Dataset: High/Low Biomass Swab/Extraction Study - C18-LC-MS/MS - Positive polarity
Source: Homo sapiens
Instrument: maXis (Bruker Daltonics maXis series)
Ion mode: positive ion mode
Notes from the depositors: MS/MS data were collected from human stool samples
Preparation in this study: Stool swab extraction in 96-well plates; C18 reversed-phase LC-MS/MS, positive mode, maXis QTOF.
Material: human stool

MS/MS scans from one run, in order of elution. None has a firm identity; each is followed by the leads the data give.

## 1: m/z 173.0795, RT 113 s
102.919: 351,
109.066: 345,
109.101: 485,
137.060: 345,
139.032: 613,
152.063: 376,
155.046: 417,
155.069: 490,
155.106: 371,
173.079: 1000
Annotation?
Ion formula probably C8H13O4+. The call may need more than this one scan. Much of the strong signal is not assigned to this ion.

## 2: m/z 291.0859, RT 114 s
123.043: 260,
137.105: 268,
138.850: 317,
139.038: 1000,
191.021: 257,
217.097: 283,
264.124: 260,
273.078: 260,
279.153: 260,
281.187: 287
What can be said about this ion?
No confident match or formula.

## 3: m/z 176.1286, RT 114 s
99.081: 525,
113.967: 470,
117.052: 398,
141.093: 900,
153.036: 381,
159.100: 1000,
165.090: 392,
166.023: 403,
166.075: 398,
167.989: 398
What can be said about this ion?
Ion formula C8H18NO3+; adduct and structure open. Much of the strong signal is not assigned to this ion.
